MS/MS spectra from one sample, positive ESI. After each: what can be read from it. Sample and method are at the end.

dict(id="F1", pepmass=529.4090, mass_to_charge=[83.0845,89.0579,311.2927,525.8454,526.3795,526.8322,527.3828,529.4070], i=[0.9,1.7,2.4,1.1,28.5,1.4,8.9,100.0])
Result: Tentative composition C30H57O7+. Another ion of the same compound would help confirm this. Retention 7.6 min.

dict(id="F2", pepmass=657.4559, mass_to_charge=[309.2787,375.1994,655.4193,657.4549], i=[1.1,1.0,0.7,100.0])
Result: [M+Na]+ of C34H66O10; a weak lead is CCCCCCCCC=CCCCCCCCC(=O)OCCOCCOCCOCCOCCOCCOCCOCCO or something close to it. This scan alone may not settle the call. Estimated probability 0.61. Retention 7.5 min.
Possible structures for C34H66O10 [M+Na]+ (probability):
- 0.61 CCCCCCCCC=CCCCCCCCC(=O)OCCOCCOCCOCCOCCOCCOCCOCCO
- 0.39 none of these
Fragment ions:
- m/z 309.2787 C20H37O2+
- m/z 657.4549 C34H66NaO10+ (precursor)

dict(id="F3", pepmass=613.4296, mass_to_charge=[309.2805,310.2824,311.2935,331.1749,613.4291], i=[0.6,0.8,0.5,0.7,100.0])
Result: Ion C32H62NaO9+, likely [M+Na]+ of C32H62O9; structure open. Retention 7.5 min.

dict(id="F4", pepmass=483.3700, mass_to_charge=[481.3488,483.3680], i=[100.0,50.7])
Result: Tentative composition C28H51O6+. This scan alone may not settle the call. Retention 7.6 min.

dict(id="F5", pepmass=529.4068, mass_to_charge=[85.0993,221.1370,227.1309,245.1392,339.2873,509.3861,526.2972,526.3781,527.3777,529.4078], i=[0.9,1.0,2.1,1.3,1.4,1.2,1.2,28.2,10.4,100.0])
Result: Tentative composition C28H58NaO7+. Another ion of the same compound would help confirm this. Retention 7.6 min.

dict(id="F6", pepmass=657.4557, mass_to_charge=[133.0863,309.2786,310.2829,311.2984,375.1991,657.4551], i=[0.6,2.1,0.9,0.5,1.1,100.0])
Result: [M+Na]+ of C34H66O10; a weak lead is CCCCCCCCC=CCCCCCCCC(=O)OCCOCCOCCOCCOCCOCCOCCOCCO or something close to it. Likely class: Fatty Acyls. Estimated probability 0.65. Retention 7.5 min.
Possible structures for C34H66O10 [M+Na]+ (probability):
- 0.65 CCCCCCCCC=CCCCCCCCC(=O)OCCOCCOCCOCCOCCOCCOCCOCCO
- 0.35 none of these
Fragment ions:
- m/z 309.2786 C20H37O2+
- m/z 657.4551 C34H66NaO10+ (precursor)

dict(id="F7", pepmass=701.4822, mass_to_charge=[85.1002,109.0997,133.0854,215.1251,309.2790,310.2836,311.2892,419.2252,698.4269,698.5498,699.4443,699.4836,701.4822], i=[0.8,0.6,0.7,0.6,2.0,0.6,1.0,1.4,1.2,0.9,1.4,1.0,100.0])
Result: Tentative composition C36H70NaO11+. This scan alone may not settle the call. Retention 7.5 min.

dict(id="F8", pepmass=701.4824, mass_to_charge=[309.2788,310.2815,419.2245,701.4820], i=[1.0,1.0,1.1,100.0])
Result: [M+Na]+ of C36H70O11; a weak lead is CCCCCCCCC=CCCCCCCCC(=O)OCCOCCOCCOCCOCCOCCOCCOCCOCCO or something close to it. Estimated probability 0.66. Retention 7.5 min.
Possible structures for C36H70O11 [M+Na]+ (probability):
- 0.66 CCCCCCCCC=CCCCCCCCC(=O)OCCOCCOCCOCCOCCOCCOCCOCCOCCO
- 0.34 none of these
Fragment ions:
- m/z 309.2788 C20H37O2+
- m/z 419.2245 C18H36NaO9+
- m/z 701.4820 C36H70NaO11+ (precursor)
